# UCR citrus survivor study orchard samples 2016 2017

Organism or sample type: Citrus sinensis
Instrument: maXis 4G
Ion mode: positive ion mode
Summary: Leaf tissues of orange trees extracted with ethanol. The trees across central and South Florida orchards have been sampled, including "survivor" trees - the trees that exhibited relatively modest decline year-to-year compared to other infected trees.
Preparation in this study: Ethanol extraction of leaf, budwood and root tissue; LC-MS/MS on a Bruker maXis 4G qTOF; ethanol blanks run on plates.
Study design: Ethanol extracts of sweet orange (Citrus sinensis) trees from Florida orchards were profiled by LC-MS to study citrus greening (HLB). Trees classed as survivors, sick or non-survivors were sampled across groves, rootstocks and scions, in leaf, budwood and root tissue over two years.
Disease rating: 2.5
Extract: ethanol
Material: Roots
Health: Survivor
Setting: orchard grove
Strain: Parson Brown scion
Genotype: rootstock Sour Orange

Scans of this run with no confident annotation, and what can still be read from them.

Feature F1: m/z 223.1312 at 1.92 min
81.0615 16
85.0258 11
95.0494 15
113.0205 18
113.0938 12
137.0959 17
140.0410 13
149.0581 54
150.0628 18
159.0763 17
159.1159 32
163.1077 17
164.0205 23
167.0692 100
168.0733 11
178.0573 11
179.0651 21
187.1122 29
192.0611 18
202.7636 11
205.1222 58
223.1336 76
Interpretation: Precursor loses C2H4O2 to 163.1077. Ranked ion formulas (unconfirmed): C13H19O3+, score 0.62. If C13H19O3+: peaks explained: 205.1222 C13H17O2+, 167.0692 C9H11O3+, 159.1159 C12H15+, 149.0581 C9H9O2+, 137.0959 C9H13O+, 113.0938 C7H13O+, 95.0494 C6H7O+. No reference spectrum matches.

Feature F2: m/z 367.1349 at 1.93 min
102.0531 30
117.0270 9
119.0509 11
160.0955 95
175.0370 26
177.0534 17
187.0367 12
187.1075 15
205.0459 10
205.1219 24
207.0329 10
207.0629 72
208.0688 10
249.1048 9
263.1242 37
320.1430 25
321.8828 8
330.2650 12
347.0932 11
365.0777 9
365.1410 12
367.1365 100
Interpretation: Ion formula probably C16H24NaO8+. This scan alone may not settle the call.
Fragment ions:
  367.1365 C16H24NaO8+ (precursor)
  207.0629 C11H11O4+
  205.1219 C13H17O2+
  205.0459 C9H10NaO4+
  187.1075 C11H16NaO+
  187.0367 C11H7O3+
  177.0534 C10H9O3+
  175.0370 C10H7O3+

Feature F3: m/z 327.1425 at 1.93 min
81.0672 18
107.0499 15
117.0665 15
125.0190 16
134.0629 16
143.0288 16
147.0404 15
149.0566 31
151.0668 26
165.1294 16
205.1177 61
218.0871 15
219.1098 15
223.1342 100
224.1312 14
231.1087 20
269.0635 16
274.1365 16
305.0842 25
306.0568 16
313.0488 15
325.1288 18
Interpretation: Ion formula probably C16H23O7+. This scan alone may not settle the call. Much of the strong signal is not assigned to this ion.

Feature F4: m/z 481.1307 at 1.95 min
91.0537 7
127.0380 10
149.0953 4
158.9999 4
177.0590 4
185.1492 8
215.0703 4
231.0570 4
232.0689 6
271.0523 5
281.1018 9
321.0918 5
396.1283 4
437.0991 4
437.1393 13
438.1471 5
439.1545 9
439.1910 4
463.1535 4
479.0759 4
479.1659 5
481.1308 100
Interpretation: Ion formula probably C22H25O12+. This scan alone may not settle the call.

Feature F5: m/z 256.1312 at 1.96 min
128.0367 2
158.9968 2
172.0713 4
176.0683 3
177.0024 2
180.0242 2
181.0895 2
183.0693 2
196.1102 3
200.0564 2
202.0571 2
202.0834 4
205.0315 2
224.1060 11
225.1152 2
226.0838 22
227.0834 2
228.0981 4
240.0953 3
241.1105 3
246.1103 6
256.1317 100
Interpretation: Ion formula probably C16H18NO2+. This scan alone may not settle the call.
Fragment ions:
  256.1317 C16H18NO2+ (precursor)
  228.0981 C14H14NO2+
  226.0838 C14H12NO2+
  224.1060 C15H14NO+
  202.0834 C12H12NO2+
  196.1102 C14H14N+
  176.0683 C10H10NO2+

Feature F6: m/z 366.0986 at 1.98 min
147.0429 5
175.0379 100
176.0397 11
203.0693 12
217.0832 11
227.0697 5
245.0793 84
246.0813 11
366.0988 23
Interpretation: Ion formula probably C17H20NO6S+.
Fragment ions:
  366.0988 C17H20NO6S+ (precursor)
  245.0793 C14H13O4+
  217.0832 C13H13O3+
  203.0693 C12H11O3+
  175.0379 C10H7O3+
  147.0429 C9H7O2+

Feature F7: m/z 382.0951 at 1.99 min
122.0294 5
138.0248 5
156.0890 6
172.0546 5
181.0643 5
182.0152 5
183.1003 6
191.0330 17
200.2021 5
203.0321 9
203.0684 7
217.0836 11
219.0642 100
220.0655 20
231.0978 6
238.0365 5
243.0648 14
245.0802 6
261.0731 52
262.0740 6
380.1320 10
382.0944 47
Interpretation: Ion formula probably C17H20NO7S+.
Fragment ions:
  382.0944 C17H20NO7S+ (precursor)
  261.0731 C14H13O5+
  238.0365 C7H12NO6S+
  231.0978 C14H15O3+
  219.0642 C12H11O4+
  217.0836 C13H13O3+
  203.0684 C12H11O3+
  203.0321 C11H7O4+
  191.0330 C10H7O4+
  183.1003 C10H15O3+
  181.0643 C13H9O+

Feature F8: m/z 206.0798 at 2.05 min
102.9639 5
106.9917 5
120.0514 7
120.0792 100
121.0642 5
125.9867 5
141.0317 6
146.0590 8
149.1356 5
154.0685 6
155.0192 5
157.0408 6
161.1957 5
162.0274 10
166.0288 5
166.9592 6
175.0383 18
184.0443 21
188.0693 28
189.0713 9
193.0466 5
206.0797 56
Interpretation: C11H12NO3+; most likely C11H11NO3 as [M+H]+. No structure assigned. This scan alone may not settle the call.
Fragment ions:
  206.0797 C11H12NO3+ (precursor)
  188.0693 C11H10NO2+
  175.0383 C10H7O3+
  146.0590 C9H8NO+
  121.0642 C8H9O+
  120.0792 C8H10N+

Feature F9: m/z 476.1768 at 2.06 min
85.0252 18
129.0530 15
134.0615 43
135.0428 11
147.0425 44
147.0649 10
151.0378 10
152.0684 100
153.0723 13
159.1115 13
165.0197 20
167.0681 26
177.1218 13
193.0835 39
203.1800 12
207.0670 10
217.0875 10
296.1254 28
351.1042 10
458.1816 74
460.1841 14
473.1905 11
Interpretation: Tentatively NC(=O)C(OC1OC(COC2OC(CO)C(O)C(O)C2O)C(O)C(O)C1O)c1ccccc1 or a related isomer (C20H29NO12, [M+H]+). This scan alone may not settle the call.
Fragment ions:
  351.1042 C17H19O8+
  296.1254 C18H18NO3+
  193.0835 C11H13O3+
  167.0681 C9H11O3+
  152.0684 C8H10NO2+
  151.0378 C8H7O3+
  147.0649 C6H11O4+
  147.0425 C9H7O2+
  135.0428 C8H7O2+
  129.0530 C6H9O3+
Candidates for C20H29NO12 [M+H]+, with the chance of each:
  NC(=O)C(OC1OC(COC2OC(CO)C(O)C(O)C2O)C(O)C(O)C1O)c1ccccc1 (0.13)
  not listed (0.87)

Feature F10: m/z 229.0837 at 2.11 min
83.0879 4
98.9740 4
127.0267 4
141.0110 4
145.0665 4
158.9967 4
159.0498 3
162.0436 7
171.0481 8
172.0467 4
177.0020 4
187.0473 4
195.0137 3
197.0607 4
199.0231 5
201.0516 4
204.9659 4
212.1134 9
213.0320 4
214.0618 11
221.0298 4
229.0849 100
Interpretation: Ion formula C14H13O3+; adduct and structure open. This scan alone may not settle the call.

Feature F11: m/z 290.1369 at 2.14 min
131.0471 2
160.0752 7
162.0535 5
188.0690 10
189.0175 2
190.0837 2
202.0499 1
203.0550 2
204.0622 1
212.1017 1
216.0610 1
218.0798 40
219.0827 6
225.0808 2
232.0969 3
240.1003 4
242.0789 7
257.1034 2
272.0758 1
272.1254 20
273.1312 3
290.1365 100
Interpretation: C16H20NO4+; most likely C16H19NO4 as [M+H]+. No structure assigned.
Fragment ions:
  290.1365 C16H20NO4+ (precursor)
  272.1254 C16H18NO3+
  242.0789 C14H12NO3+
  240.1003 C15H14NO2+
  218.0798 C12H12NO3+
  190.0837 C11H12NO2+
  188.0690 C11H10NO2+
  162.0535 C9H8NO2+
  160.0752 C10H10NO+
  131.0471 C9H7O+
Candidates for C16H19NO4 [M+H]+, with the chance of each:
  Balfourodine, COc1cccc2c(=O)c3c(n(C)c12)OC(C(C)(C)O)C3 (0.12)
  COc1cccc2c3c(c(=O)n(C)c12)CC(C(C)(C)O)O3 (0.12)
  COc1c2c(nc3c(OC)cccc13)OC(C)(C)C(O)C2 (0.07)
  COc1c2c(nc3c(OC)cccc13)OC(C(C)(C)O)C2 (0.04)
  not listed (0.65)

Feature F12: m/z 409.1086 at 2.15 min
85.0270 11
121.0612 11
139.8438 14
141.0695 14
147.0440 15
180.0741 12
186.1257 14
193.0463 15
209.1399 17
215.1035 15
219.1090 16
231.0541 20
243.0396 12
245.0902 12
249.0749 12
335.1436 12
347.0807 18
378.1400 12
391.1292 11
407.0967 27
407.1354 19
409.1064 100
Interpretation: Ion formula probably C17H22NaO10+. This scan alone may not settle the call.

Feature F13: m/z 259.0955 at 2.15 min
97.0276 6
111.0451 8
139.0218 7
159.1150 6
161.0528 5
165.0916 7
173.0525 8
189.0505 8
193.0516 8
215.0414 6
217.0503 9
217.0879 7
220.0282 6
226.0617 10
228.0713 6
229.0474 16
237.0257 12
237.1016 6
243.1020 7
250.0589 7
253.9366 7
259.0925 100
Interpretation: Ion formula probably C15H15O4+.

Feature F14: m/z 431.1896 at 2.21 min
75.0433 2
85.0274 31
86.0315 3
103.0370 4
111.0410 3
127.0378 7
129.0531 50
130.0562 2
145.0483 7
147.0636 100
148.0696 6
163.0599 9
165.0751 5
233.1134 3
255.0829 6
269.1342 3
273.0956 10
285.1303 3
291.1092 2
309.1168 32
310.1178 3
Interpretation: [M+H]+ of C20H30O10; probably 2-Phenylethyl D-rutinoside, CC1OC(OCC2OC(OCCc3ccccc3)C(O)C(O)C2O)C(O)C(O)C1O or a near isomer.
Fragment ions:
  309.1168 C12H21O9+
  273.0956 C12H17O7+
  255.0829 C12H15O6+
  165.0751 C6H13O5+
  163.0599 C6H11O5+
  147.0636 C6H11O4+
  145.0483 C6H9O4+
  129.0531 C6H9O3+
  127.0378 C6H7O3+
  85.0274 C4H5O2+
Candidates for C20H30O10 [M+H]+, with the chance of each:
  2-Phenylethyl D-rutinoside, CC1OC(OCC2OC(OCCc3ccccc3)C(O)C(O)C2O)C(O)C(O)C1O (0.18)
  not listed (0.82)

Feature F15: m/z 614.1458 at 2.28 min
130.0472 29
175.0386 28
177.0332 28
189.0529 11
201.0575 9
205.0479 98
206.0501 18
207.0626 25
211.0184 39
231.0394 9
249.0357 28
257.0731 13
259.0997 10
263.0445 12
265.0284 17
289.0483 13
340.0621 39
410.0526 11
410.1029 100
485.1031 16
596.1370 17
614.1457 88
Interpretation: Ion formula probably C25H32N3O11S2+.
Fragment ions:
  614.1457 C25H32N3O11S2+ (precursor)
  207.0626 C11H11O4+
  205.0479 C11H9O4+
  189.0529 C11H9O3+
  175.0386 C10H7O3+

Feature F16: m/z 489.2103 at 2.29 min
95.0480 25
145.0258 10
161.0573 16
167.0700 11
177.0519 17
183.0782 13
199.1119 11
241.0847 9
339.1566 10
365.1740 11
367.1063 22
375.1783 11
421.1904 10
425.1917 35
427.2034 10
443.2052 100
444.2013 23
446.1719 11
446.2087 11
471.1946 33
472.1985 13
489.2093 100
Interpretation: Ion formula probably C26H33O9+. This scan alone may not settle the call.
Fragment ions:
  489.2093 C26H33O9+ (precursor)
  471.1946 C26H31O8+
  443.2052 C25H31O7+
  425.1917 C25H29O6+
  375.1783 C21H27O6+
  339.1566 C21H23O4+
  241.0847 C15H13O3+
  183.0782 C13H11O+
  177.0519 C10H9O3+
  167.0700 C9H11O3+
  161.0573 C10H9O2+
  145.0258 C9H5O2+
  95.0480 C6H7O+

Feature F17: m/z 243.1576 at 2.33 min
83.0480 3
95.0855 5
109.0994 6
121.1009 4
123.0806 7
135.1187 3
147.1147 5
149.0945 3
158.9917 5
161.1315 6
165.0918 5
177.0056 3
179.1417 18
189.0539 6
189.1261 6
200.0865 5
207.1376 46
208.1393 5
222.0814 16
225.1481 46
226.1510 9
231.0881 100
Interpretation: C13H23O4+; most likely C13H22O4 as [M+H]+. No structure assigned. Much of the strong signal is not assigned to this ion.

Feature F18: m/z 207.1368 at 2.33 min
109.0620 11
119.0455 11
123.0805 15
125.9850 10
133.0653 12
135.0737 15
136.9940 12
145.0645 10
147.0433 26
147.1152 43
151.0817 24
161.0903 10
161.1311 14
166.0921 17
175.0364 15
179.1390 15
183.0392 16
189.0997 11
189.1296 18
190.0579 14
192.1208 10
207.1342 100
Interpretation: Ion formula probably C13H19O2+.

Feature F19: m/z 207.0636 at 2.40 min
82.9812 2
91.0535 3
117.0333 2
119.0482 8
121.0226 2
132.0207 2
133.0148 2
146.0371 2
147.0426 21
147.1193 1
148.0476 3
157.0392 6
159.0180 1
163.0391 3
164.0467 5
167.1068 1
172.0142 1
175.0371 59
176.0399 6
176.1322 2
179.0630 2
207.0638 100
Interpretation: Likely Sinapic acid, COc1cc(C=CC(=O)O)cc(OC)c1O (C11H12O5, [M+H-H2O]+).
Fragment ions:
  207.0638 C11H11O4+ (precursor)
  175.0371 C10H7O3+
  147.0426 C9H7O2+ coumaroyl acylium
  119.0482 C8H7O+
  91.0535 C7H7+ benzyl/tropylium
Candidates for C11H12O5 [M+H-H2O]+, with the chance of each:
  Sinapic acid, COc1cc(C=CC(=O)O)cc(OC)c1O (0.81)
  not listed (0.19)

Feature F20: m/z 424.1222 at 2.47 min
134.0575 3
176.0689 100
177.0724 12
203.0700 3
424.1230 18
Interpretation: C19H22NO10+; most likely C19H21NO10 as [M+H]+. No structure assigned.
Fragment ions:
  424.1230 C19H22NO10+ (precursor)
  176.0689 C10H10NO2+
Candidates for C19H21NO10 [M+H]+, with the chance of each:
  Cn1c(=O)cc(OC2OC(COC(=O)CC(=O)O)C(O)C(O)C2O)c2ccccc21 (in silico) (0.14)
  not listed (0.86)

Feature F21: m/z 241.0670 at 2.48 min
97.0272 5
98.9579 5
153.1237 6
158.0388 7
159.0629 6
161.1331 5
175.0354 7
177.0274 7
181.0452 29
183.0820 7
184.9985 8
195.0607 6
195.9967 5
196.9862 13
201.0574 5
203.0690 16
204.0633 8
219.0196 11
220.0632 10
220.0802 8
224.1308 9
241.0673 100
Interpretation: Ion formula probably C9H14NaO6+. This scan alone may not settle the call.

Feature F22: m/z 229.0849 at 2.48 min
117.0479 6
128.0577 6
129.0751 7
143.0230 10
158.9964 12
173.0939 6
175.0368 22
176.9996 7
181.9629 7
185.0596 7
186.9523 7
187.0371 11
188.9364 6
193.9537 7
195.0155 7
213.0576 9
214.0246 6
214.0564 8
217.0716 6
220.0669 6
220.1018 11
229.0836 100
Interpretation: Ion formula probably C14H13O3+.
